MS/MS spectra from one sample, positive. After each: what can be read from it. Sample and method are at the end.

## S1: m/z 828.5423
{"peaks": [[86.0966, 21, "C5H12N+"], [104.1073, 4], [124.9998, 3], [146.9821, 2], [168.0779, 1], [184.0734, 100], [185.0772, 3], [277.0105, 1], [453.9526, 1], [517.3281, 1], [645.4702, 43], [708.7446, 1], [769.4670, 21, "C41H70O11P+"], [828.5375, 10, "C44H79NO11P+ precursor"]]}
Call: Likely formula C44H78NO11P ([M+H]+, ion C44H79NO11P+). A better scan would help confirm this. RT 417 s.
Ranked candidates for C44H78NO11P [M+H]+: CCCCCC=CCC1C(=CC2OC2CCCC(=O)OC(COC(=O)CCCCCCCCCCCCCCC)COP(=O)([O-])OCC[N+](C)(C)C)C(=O)CC1O (0.30); CCCCCCC=CCCCCCCCC(=O)OCC(COP(=O)([O-])OCC[N+](C)(C)C)OC(=O)CCCC=CCC1C(O)CC(=O)C1C=CC(O)CCCCC (0.03); CCCCCCC=CCCCCCCCC(=O)OC(COC(=O)CCCC=CCC1C(O)CC(=O)C1C=CC(O)CCCCC)COP(=O)([O-])OCC[N+](C)(C)C (0.03); something else (0.64)

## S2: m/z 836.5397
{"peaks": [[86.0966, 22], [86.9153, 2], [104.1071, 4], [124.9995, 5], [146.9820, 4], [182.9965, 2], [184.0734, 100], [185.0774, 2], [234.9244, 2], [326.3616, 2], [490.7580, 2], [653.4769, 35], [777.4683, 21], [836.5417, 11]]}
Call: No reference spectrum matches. No confident formula. Precursor loses C3H9N to 777.4683. Low-mass fragments fit 86.0966 C5H12N+. RT 414 s.

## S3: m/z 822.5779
{"peaks": [[80.9301, 2], [86.0967, 17, "C5H12N+"], [89.0600, 2], [104.1070, 3], [111.8582, 2], [121.0049, 5], [124.9999, 5], [125.0501, 3], [184.0734, 100], [268.0621, 2], [335.1833, 4], [425.2863, 4], [446.9715, 2], [498.4262, 3], [539.2775, 3], [569.6270, 3], [639.4673, 3], [645.4634, 3], [763.4970, 92], [772.8899, 2], [822.5746, 6, "C48H82NNaO6P+ precursor"]]}
Call: Best ion formula, uncertain: C48H82NNaO6P+. Another ion of the same compound would help confirm this. RT 422 s.

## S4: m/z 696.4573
{"peaks": [[82.9333, 3], [85.1015, 3], [86.0966, 31, "C5H12N+"], [102.8525, 3], [131.9082, 4], [146.9820, 14, "C2H5NaO4P+"], [184.0738, 35], [185.0769, 3], [366.3562, 4], [513.3918, 76], [522.1277, 3], [637.3845, 100, "C33H59NaO8P+"], [679.0513, 4], [696.4516, 16, "C36H68NNaO8P+ precursor"]]}
Call: Likely the lipid PC 28:2 (C36H68NO8P, [M+Na]+). Another ion of the same compound would help confirm this. RT 427 s.

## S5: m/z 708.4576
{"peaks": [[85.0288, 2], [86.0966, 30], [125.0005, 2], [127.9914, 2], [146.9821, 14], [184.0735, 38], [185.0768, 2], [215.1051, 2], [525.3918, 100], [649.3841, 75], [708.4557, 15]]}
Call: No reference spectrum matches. No confident formula. Precursor loses C3H9N to 649.3841. Low-mass fragments fit 86.0966 C5H12N+. RT 405 s.

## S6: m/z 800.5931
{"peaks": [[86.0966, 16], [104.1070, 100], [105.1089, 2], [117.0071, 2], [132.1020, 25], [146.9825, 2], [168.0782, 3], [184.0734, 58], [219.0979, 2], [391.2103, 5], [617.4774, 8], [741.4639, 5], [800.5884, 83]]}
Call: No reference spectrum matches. No confident formula. Low-mass fragments fit 132.1020 C6H14NO2+, 104.1070 C5H14NO+, 86.0966 C5H12N+. Often a marker: 104.1070 (choline); isomers are possible. RT 424 s.

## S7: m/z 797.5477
{"peaks": [[86.0966, 25, "C5H12N+"], [91.9079, 2], [125.0000, 3], [146.9821, 4, "C2H5NaO4P+"], [184.0735, 45], [185.0762, 3], [255.2276, 2], [355.3882, 2], [399.2675, 2], [614.4748, 100], [738.4675, 26, "C38H70NNaO9P+"], [797.5586, 12]]}
Call: Tentatively SM(d16:1/PGF1alpha), CCCCCCCCCCCC=CC(O)C(COP(=O)([O-])OCC[N+](C)(C)C)NC(=O)CCCCCCC1C(O)CC(O)C1C=CC(O)CCCCC or a related isomer (C41H79N2O9P, [M+Na]+). RT 409 s.
Ranked candidates for C41H79N2O9P [M+Na]+: SM(d16:1/PGF1alpha), CCCCCCCCCCCC=CC(O)C(COP(=O)([O-])OCC[N+](C)(C)C)NC(=O)CCCCCCC1C(O)CC(O)C1C=CC(O)CCCCC (0.12); CCCCCCCCCCCCCCCC(O)C(COP(=O)([O-])OCC[N+](C)(C)C)NC(=O)CC=CCC1C(O)CC(O)C1C=CC(O)CCCCC (0.08); something else (0.80)

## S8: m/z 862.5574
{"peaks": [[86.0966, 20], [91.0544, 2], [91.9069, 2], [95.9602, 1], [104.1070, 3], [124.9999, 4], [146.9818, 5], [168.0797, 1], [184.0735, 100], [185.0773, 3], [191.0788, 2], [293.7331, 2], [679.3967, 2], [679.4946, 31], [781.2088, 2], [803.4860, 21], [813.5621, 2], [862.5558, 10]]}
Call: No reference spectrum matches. No confident formula. Precursor loses C3H9N to 803.4860. Low-mass fragments fit 86.0966 C5H12N+. RT 419 s.

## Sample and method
Organism: Tunicata
Acquired on: 6545 Q-TOF LC/MS
Study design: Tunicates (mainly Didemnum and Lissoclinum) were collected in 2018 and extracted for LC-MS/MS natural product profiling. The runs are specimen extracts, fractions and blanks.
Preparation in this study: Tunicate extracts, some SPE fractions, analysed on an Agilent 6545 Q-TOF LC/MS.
Material: tunicate
Method: Agilent 6545 Q-TOF LC/MS
Study: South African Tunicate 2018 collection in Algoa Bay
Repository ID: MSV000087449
